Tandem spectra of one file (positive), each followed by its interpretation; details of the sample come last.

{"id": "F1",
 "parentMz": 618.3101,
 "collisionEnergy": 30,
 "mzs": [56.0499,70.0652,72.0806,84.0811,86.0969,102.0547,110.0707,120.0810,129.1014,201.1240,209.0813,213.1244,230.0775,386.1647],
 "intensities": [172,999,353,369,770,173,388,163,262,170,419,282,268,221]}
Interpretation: By mass alone: 120.0810 C8H10N+, 102.0547 C4H8NO2+, 86.0969 C5H12N+, 84.0811 C5H10N+, 72.0806 C4H10N+, 70.0652 C4H8N+, 56.0499 C3H6N+. Commonly read as 120.0810 (phenylalanine immonium), 86.0969 (leucine or isoleucine immonium), 84.0811 (lysine or pipecolate immonium), though other structures fit. No formula scored well. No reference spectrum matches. Retention time: 7.6 min.

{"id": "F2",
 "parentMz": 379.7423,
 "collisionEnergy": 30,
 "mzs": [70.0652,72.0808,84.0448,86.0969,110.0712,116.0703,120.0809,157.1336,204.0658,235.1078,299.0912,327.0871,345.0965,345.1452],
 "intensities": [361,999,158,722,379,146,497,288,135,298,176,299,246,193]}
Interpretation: By mass alone: 157.1336 C8H17N2O+, 120.0809 C8H10N+, 116.0703 C5H10NO2+, 110.0712 C5H8N3+, 86.0969 C5H12N+, 84.0448 C4H6NO+, 72.0808 C4H10N+, 70.0652 C4H8N+. Commonly read as 120.0809 (phenylalanine immonium), 110.0712 (histidine immonium), 86.0969 (leucine or isoleucine immonium), though other structures fit. No formula scored well. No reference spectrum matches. The spectrum may be mixed. Retention time: 7.6 min.

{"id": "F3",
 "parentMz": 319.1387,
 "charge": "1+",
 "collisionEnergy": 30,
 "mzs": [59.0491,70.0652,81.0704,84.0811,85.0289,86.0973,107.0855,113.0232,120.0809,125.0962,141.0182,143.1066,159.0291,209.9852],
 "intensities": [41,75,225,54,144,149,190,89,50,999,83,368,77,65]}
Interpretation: Losses from the precursor: C6H8O6 to 143.1066. By mass alone: 159.0291 C6H7O5+, 143.1066 C8H15O2+, 141.0182 C6H5O4+, 125.0962 C8H13O+, 113.0232 C5H5O3+, 107.0855 C8H11+, 85.0289 C4H5O2+, 84.0811 C5H10N+, 81.0704 C6H9+, 70.0652 C4H8N+. No formula scored well. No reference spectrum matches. Retention time: 7.6 min.

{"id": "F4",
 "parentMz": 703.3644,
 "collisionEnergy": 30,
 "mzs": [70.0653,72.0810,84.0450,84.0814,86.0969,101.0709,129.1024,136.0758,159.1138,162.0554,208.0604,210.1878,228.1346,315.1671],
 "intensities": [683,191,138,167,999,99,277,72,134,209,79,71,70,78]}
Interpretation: By mass alone: 136.0758 C8H10NO+, 129.1024 C6H13N2O+, 101.0709 C4H9N2O+, 86.0969 C5H12N+, 84.0450 C4H6NO+, 72.0810 C4H10N+, 70.0653 C4H8N+. Commonly read as 86.0969 (leucine or isoleucine immonium), 70.0653 (proline immonium), though other structures fit. No formula scored well. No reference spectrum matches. The spectrum may be mixed. Retention time: 7.6 min.

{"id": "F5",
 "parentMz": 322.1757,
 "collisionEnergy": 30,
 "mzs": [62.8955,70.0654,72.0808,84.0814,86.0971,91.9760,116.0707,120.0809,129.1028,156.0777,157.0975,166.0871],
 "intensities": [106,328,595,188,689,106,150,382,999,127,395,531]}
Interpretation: Tentatively Val-Gly-Phe, CC(C)C(N)C(=O)NCC(=O)NC(Cc1ccccc1)C(=O)O or a related isomer (C16H23N3O4, [M+H]+). Likely class: Polypeptides. Retention time: 7.6 min.
Candidates for C16H23N3O4 [M+H]+, with the chance of each: Val-Gly-Phe, CC(C)C(N)C(=O)NCC(=O)NC(Cc1ccccc1)C(=O)O 0.66 | something else 0.34
Annotated peaks: 70.0654 C4H8N+ | 72.0808 C4H10N+ | 84.0814 C5H10N+ | 86.0971 C5H12N+ | 116.0707 C5H10NO2+ | 120.0809 C8H10N+ | 129.1028 C6H13N2O+ (loss of C10H11NO3) | 156.0777 C6H10N3O2+ (loss of C10H14O2) | 157.0975 C7H13N2O2+ (loss of C9H11NO2) | 166.0871 C9H12NO2+ (loss of C7H12N2O2)

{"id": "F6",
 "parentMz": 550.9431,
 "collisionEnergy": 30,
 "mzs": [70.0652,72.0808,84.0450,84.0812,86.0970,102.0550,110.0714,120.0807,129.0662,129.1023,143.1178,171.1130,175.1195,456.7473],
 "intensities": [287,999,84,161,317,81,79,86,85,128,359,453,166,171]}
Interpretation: By mass alone: 171.1130 C8H15N2O2+, 143.1178 C7H15N2O+, 129.1023 C6H13N2O+, 129.0662 C5H9N2O2+, 120.0807 C8H10N+, 110.0714 C5H8N3+, 102.0550 C4H8NO2+, 86.0970 C5H12N+, 84.0812 C5H10N+, 84.0450 C4H6NO+, 72.0808 C4H10N+, 70.0652 C4H8N+. Commonly read as 86.0970 (leucine or isoleucine immonium), 84.0812 (lysine or pipecolate immonium), 70.0652 (proline immonium), though other structures fit. No formula scored well. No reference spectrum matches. Retention time: 7.6 min.

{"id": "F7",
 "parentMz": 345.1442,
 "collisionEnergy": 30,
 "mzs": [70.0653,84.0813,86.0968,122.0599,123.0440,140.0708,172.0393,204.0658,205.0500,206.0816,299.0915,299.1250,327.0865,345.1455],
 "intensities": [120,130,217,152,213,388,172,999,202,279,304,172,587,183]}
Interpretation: Ion formula probably C18H21N2O5+. The call may need more than this one scan. The spectrum may be mixed. Retention time: 7.6 min.
Candidates for C18H20N2O5 [M+H]+, with the chance of each: Tyr-Tyr, NC(Cc1ccc(O)cc1)C(=O)NC(Cc1ccc(O)cc1)C(=O)O 0.53 | something else 0.47
Annotated peaks: 70.0653 C4H8N+ | 84.0813 C5H10N+ | 86.0968 C5H12N+ | 122.0599 C7H8NO+ | 123.0440 C7H7O2+ | 140.0708 C7H10NO2+ | 172.0393 C10H6NO2+ (loss of C8H15NO3) | 204.0658 C11H10NO3+ (loss of C7H11NO2) | 205.0500 C11H9O4+ (loss of C7H12N2O) | 206.0816 C11H12NO3+ (loss of C7H9NO2) | 299.0915 C17H15O5+ (loss of CH6N2) | 345.1455 C18H21N2O5+ (precursor)

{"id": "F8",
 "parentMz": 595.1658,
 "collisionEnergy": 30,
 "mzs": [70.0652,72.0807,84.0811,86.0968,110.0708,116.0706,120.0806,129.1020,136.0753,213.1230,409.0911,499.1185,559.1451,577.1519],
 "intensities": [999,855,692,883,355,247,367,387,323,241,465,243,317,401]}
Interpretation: Losses from the precursor: 2 H2O to 559.1451. By mass alone: 136.0753 C8H10NO+, 129.1020 C6H13N2O+, 120.0806 C8H10N+, 116.0706 C5H10NO2+, 86.0968 C5H12N+, 84.0811 C5H10N+, 72.0807 C4H10N+, 70.0652 C4H8N+. Commonly read as 136.0753 (tyrosine immonium), 120.0806 (phenylalanine immonium), 86.0968 (leucine or isoleucine immonium), though other structures fit. Tentative formulas, best first: C27H32N4NaO6S2+ (95% of fragment height). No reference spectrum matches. Retention time: 7.6 min.

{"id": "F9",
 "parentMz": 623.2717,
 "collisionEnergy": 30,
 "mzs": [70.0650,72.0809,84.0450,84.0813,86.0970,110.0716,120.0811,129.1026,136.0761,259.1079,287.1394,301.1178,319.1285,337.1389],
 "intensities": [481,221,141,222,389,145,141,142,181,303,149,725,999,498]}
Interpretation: By mass alone: 136.0761 C8H10NO+, 129.1026 C6H13N2O+, 120.0811 C8H10N+, 110.0716 C5H8N3+, 86.0970 C5H12N+, 84.0813 C5H10N+, 84.0450 C4H6NO+, 72.0809 C4H10N+, 70.0650 C4H8N+. Commonly read as 136.0761 (tyrosine immonium), 86.0970 (leucine or isoleucine immonium), 84.0813 (lysine or pipecolate immonium), though other structures fit. No formula scored well. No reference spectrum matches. Retention time: 7.7 min.

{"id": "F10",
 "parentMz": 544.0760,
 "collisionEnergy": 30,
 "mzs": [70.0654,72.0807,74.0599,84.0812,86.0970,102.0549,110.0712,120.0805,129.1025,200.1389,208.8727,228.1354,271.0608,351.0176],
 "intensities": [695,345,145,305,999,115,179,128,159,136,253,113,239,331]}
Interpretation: By mass alone: 129.1025 C6H13N2O+, 120.0805 C8H10N+, 110.0712 C5H8N3+, 102.0549 C4H8NO2+, 86.0970 C5H12N+, 84.0812 C5H10N+, 74.0599 C3H8NO+, 72.0807 C4H10N+, 70.0654 C4H8N+. Commonly read as 110.0712 (histidine immonium), 86.0970 (leucine or isoleucine immonium), 84.0812 (lysine or pipecolate immonium), though other structures fit. No formula scored well. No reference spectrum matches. Retention time: 7.7 min.

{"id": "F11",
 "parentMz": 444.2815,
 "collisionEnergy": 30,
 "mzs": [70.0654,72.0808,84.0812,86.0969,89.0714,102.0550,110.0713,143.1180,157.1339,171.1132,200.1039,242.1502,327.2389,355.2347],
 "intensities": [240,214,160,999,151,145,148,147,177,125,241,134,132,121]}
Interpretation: Ion formula probably C20H38N5O6+. The spectrum may be mixed. Retention time: 7.7 min.
Annotated peaks: 70.0654 C4H8N+ | 72.0808 C4H10N+ | 84.0812 C5H10N+ | 86.0969 C5H12N+ | 89.0714 C3H9N2O+ | 102.0550 C4H8NO2+ | 110.0713 C5H8N3+ | 143.1180 C7H15N2O+ | 157.1339 C8H17N2O+ | 171.1132 C8H15N2O2+ | 200.1039 C8H14N3O3+ | 242.1502 C11H20N3O3+ | 327.2389 C16H31N4O3+ (loss of C4H7NO3) | 355.2347 C17H31N4O4+ (loss of C3H7NO2)

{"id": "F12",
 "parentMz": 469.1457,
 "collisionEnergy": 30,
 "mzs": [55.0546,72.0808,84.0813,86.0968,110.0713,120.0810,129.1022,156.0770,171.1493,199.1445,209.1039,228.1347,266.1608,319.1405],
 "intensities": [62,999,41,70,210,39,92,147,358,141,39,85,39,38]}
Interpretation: By mass alone: 171.1493 C9H19N2O+, 156.0770 C6H10N3O2+, 129.1022 C6H13N2O+, 110.0713 C5H8N3+, 86.0968 C5H12N+, 72.0808 C4H10N+, 55.0546 C4H7+. Commonly read as 110.0713 (histidine immonium), though other structures fit. No formula scored well. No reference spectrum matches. The spectrum may be mixed. Retention time: 7.7 min.

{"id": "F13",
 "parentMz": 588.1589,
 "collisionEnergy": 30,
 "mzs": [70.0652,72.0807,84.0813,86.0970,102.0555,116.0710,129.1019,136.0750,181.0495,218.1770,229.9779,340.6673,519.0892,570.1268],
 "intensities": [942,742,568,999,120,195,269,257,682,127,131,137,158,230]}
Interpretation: By mass alone: 129.1019 C6H13N2O+, 116.0710 C5H10NO2+, 102.0555 C4H8NO2+, 86.0970 C5H12N+, 84.0813 C5H10N+, 72.0807 C4H10N+, 70.0652 C4H8N+. Commonly read as 86.0970 (leucine or isoleucine immonium), 84.0813 (lysine or pipecolate immonium), 70.0652 (proline immonium), though other structures fit. No formula scored well. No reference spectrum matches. Retention time: 7.7 min.

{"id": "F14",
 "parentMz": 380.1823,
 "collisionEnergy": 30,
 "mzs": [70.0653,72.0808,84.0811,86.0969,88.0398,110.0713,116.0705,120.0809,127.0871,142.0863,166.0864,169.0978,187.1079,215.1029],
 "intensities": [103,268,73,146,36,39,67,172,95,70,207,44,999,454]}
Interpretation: Tentatively Asp-Val-Phe, CC(C)C(NC(=O)C(N)CC(=O)O)C(=O)NC(Cc1ccccc1)C(=O)O or a related isomer (C18H25N3O6, [M+H]+). Likely class: Polypeptides. Retention time: 7.7 min.
Candidates for C18H25N3O6 [M+H]+, with the chance of each: Asp-Val-Phe, CC(C)C(NC(=O)C(N)CC(=O)O)C(=O)NC(Cc1ccccc1)C(=O)O 0.67 | something else 0.33
Annotated peaks: 70.0653 C4H8N+ | 72.0808 C4H10N+ | 84.0811 C5H10N+ | 86.0969 C5H12N+ | 116.0705 C5H10NO2+ | 120.0809 C8H10N+ | 127.0871 C6H11N2O+ | 142.0863 C7H12NO2+ | 166.0864 C9H12NO2+ | 169.0978 C8H13N2O2+ | 187.1079 C8H15N2O3+ (loss of C10H11NO3) | 215.1029 C9H15N2O4+ (loss of C9H11NO2)

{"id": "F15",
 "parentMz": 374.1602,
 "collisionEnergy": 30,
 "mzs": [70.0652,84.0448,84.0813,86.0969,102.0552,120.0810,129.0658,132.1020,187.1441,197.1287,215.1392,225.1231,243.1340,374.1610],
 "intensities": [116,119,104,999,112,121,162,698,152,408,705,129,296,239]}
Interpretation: By mass alone: 132.1020 C6H14NO2+, 129.0658 C5H9N2O2+, 120.0810 C8H10N+, 102.0552 C4H8NO2+, 86.0969 C5H12N+, 84.0813 C5H10N+, 84.0448 C4H6NO+, 70.0652 C4H8N+. Commonly read as 86.0969 (leucine or isoleucine immonium), though other structures fit. No formula scored well. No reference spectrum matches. The spectrum may be mixed. Retention time: 7.8 min.

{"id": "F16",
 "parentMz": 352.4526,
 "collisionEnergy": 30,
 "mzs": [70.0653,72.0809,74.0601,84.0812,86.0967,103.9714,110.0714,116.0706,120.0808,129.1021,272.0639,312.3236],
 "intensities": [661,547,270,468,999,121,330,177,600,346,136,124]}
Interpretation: By mass alone: 129.1021 C6H13N2O+, 120.0808 C8H10N+, 116.0706 C5H10NO2+, 110.0714 C5H8N3+, 86.0967 C5H12N+, 84.0812 C5H10N+, 74.0601 C3H8NO+, 72.0809 C4H10N+, 70.0653 C4H8N+. Commonly read as 120.0808 (phenylalanine immonium), 110.0714 (histidine immonium), 86.0967 (leucine or isoleucine immonium), though other structures fit. No formula scored well. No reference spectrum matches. Retention time: 7.8 min.

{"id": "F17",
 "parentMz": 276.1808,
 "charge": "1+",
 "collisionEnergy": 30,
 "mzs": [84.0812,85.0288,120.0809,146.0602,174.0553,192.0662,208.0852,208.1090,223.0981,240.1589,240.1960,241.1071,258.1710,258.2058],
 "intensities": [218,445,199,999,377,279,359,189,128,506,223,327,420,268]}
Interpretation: Ion formula probably C13H26NO5+. The spectrum may be mixed. Retention time: 7.8 min.
Annotated peaks: 84.0812 C5H10N+ (loss of C8H16O5) | 85.0288 C4H5O2+ (loss of C9H21NO3) | 120.0809 C8H10N+ (loss of C5H16O5) | 146.0602 C9H8NO+ (loss of C4H18O4) | 208.1090 C12H16O3+• | 240.1589 C13H22NO3+ (loss of 2 H2O) | 258.1710 C13H24NO4+ (loss of H2O)

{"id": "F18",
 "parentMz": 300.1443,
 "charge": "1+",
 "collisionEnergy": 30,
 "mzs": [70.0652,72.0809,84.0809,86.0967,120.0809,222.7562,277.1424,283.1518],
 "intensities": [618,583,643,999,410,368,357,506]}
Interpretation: Ion formula probably C14H22NO6+. Retention time: 7.9 min.
Annotated peaks: 70.0652 C4H8N+ | 72.0809 C4H10N+ | 84.0809 C5H10N+ | 86.0967 C5H12N+ | 120.0809 C8H10N+ (loss of C6H12O6)

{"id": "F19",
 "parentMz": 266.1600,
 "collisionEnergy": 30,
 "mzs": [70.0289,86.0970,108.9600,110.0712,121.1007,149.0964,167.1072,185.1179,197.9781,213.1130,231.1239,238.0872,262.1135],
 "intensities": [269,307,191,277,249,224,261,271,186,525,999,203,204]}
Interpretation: Ion formula probably C11H24NO6+. Retention time: 7.9 min.
Annotated peaks: 70.0289 C3H4NO+ (loss of C8H20O5) | 86.0970 C5H12N+ (loss of C6H12O6) | 121.1007 C9H13+ (loss of C2H11NO6) | 149.0964 C10H13O+ (loss of CH11NO5) | 167.1072 C10H15O2+ (loss of CH9NO4) | 185.1179 C10H17O3+ (loss of CH7NO3) | 213.1130 C11H17O4+ (loss of 2 H2O + NH3) | 231.1239 C11H19O5+ (loss of H2O + NH3)

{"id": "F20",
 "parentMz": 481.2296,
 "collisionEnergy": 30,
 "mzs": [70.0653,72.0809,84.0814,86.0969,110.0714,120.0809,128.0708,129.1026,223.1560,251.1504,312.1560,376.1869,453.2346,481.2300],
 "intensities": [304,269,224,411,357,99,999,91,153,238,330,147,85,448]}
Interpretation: Ion formula probably C22H33N4O8+. Retention time: 7.9 min.
Annotated peaks: 70.0653 C4H8N+ | 72.0809 C4H10N+ | 84.0814 C5H10N+ | 86.0969 C5H12N+ | 110.0714 C5H8N3+ | 120.0809 C8H10N+ | 128.0708 C6H10NO2+ | 129.1026 C6H13N2O+ | 223.1560 C11H19N4O+ | 251.1504 C12H19N4O2+ | 312.1560 C14H22N3O5+ (loss of C8H11NO3) | 376.1869 C19H26N3O5+ (loss of C3H7NO3) | 453.2346 C21H33N4O7+ (loss of CO) | 481.2300 C22H33N4O8+ (precursor)

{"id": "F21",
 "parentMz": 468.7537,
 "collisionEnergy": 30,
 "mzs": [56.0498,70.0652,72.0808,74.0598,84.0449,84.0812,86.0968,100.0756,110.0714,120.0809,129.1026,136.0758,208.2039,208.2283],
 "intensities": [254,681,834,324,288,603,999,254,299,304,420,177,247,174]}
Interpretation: By mass alone: 136.0758 C8H10NO+, 129.1026 C6H13N2O+, 120.0809 C8H10N+, 110.0714 C5H8N3+, 100.0756 C5H10NO+, 86.0968 C5H12N+, 84.0812 C5H10N+, 84.0449 C4H6NO+, 74.0598 C3H8NO+, 72.0808 C4H10N+, 70.0652 C4H8N+, 56.0498 C3H6N+. Commonly read as 136.0758 (tyrosine immonium), 120.0809 (phenylalanine immonium), 110.0714 (histidine immonium), though other structures fit. No formula scored well. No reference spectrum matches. The spectrum may be mixed. Retention time: 7.9 min.

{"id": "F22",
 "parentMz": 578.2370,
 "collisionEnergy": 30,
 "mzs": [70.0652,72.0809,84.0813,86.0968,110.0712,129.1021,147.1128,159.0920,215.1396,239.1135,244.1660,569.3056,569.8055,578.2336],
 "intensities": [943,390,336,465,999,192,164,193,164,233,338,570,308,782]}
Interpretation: By mass alone: 159.0920 C10H11N2+, 147.1128 C6H15N2O2+, 129.1021 C6H13N2O+, 110.0712 C5H8N3+, 86.0968 C5H12N+, 84.0813 C5H10N+, 72.0809 C4H10N+, 70.0652 C4H8N+. Commonly read as 159.0920 (tryptophan immonium), 110.0712 (histidine immonium), 86.0968 (leucine or isoleucine immonium), though other structures fit. No formula scored well. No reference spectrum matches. The spectrum may be mixed. Retention time: 7.9 min.

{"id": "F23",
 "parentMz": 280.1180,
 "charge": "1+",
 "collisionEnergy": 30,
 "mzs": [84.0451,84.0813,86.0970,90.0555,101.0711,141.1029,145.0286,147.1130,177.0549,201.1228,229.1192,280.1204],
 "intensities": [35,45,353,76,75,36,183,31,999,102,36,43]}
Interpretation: Ion C14H18NO5+, likely [M+H]+ of C14H17NO5; structure open. Retention time: 7.9 min.
Candidates for C14H17NO5 [M+H]+, with the chance of each: COc1cc(C=CC(=O)NCCCC(=O)O)ccc1O (in silico) 0.07 | COc1cc(C=CC(=O)O)ccc1OC(=O)CCCN (in silico) 0.06 | something else 0.87
Annotated peaks: 84.0813 C5H10N+ (loss of C9H8O5) | 86.0970 C5H12N+ (loss of C9H6O5) | 90.0555 C3H8NO2+ (loss of C11H10O3) | 145.0286 C9H5O2+ (loss of C5H13NO3) | 177.0549 C10H9O3+ (loss of C4H9NO2) | 280.1204 C14H18NO5+ (precursor)

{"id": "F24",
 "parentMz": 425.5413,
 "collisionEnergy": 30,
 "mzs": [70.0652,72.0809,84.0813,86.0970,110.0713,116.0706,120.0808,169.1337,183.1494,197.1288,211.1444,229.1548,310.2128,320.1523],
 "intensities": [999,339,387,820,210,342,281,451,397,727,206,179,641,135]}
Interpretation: By mass alone: 169.1337 C9H17N2O+, 120.0808 C8H10N+, 116.0706 C5H10NO2+, 110.0713 C5H8N3+, 86.0970 C5H12N+, 84.0813 C5H10N+, 72.0809 C4H10N+, 70.0652 C4H8N+. Commonly read as 120.0808 (phenylalanine immonium), 110.0713 (histidine immonium), 86.0970 (leucine or isoleucine immonium), though other structures fit. No formula scored well. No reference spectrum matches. The spectrum may be mixed. Retention time: 8.0 min.

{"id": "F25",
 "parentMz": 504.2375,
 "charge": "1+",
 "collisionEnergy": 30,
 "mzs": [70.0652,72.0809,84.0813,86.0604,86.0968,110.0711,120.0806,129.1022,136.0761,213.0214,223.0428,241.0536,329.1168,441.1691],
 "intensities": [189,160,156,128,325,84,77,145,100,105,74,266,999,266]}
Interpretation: By mass alone: 136.0761 C8H10NO+, 129.1022 C6H13N2O+, 120.0806 C8H10N+, 110.0711 C5H8N3+, 86.0968 C5H12N+, 86.0604 C4H8NO+, 84.0813 C5H10N+, 72.0809 C4H10N+, 70.0652 C4H8N+. Commonly read as 86.0968 (leucine or isoleucine immonium), 84.0813 (lysine or pipecolate immonium), 70.0652 (proline immonium), though other structures fit. Tentative formulas, best first: C22H38N3O8S+ (94% of fragment height). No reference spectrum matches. Retention time: 8.0 min.

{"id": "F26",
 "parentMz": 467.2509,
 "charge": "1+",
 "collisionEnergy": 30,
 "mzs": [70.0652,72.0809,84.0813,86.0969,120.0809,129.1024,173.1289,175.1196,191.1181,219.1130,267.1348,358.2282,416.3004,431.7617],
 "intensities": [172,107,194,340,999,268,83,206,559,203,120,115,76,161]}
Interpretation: By mass alone: 173.1289 C8H17N2O2+, 129.1024 C6H13N2O+, 120.0809 C8H10N+, 86.0969 C5H12N+, 84.0813 C5H10N+, 72.0809 C4H10N+, 70.0652 C4H8N+. Commonly read as 120.0809 (phenylalanine immonium), 86.0969 (leucine or isoleucine immonium), 84.0813 (lysine or pipecolate immonium), though other structures fit. No formula scored well. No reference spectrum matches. The spectrum may be mixed. Retention time: 8.0 min.

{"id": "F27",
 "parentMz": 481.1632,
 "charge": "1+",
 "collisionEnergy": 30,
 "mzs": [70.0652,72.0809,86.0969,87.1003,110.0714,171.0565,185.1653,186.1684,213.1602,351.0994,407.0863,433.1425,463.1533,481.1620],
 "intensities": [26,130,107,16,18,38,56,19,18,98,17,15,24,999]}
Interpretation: Ion C20H30N2NaO8S+, likely [M+Na]+ of C20H30N2O8S; structure open. This ion alone may not settle the call. Retention time: 8.0 min.
Annotated peaks: 70.0652 C4H8N+ | 72.0809 C4H10N+ | 86.0969 C5H12N+ | 171.0565 C5H12N2NaOS+ | 185.1653 C10H21N2O+ | 213.1602 C11H21N2O2+ | 351.0994 C14H20N2NaO5S+ (loss of C6H10O3) | 481.1620 C20H30N2NaO8S+ (precursor)

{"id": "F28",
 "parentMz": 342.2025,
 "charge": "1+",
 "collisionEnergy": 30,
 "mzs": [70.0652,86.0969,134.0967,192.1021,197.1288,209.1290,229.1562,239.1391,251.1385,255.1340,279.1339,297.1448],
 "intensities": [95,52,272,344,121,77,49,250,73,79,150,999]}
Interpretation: Ion formula probably C16H28N3O5+. This ion alone may not settle the call. Retention time: 8.0 min.
Annotated peaks: 70.0652 C4H8N+ | 86.0969 C5H12N+ | 134.0967 C9H12N+ | 192.1021 C11H14NO2+ (loss of C5H14N2O3) | 197.1288 C10H17N2O2+ (loss of C6H11NO3) | 209.1290 C11H17N2O2+ (loss of C5H11NO3) | 239.1391 C12H19N2O3+ (loss of C4H9NO2) | 251.1385 C13H19N2O3+ (loss of C3H9NO2) | 255.1340 C12H19N2O4+ (loss of C4H9NO) | 279.1339 C14H19N2O4+ (loss of C2H9NO) | 297.1448 C14H21N2O5+ (loss of C2H7N)

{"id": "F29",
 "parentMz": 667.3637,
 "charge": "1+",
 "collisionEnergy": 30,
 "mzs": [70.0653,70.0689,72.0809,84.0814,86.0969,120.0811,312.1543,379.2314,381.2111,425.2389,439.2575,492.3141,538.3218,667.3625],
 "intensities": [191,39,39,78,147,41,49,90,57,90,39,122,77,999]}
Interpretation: Ion C29H52N6NaO10+, likely [M+Na]+ of C29H52N6O10; structure open. A better scan would help confirm this. Retention time: 8.1 min.
Annotated peaks: 70.0653 C4H8N+ | 72.0809 C4H10N+ | 84.0814 C5H10N+ | 86.0969 C5H12N+ | 120.0811 C8H10N+ | 439.2575 C24H36N2NaO4+ | 492.3141 C22H47NNaO9+ (loss of C7H5N5O) | 538.3218 C24H45N5NaO7+ (loss of C5H7NO3) | 667.3625 C29H52N6NaO10+ (precursor)

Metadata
MS platform: Thermo Q Exactive Orbitrap
Study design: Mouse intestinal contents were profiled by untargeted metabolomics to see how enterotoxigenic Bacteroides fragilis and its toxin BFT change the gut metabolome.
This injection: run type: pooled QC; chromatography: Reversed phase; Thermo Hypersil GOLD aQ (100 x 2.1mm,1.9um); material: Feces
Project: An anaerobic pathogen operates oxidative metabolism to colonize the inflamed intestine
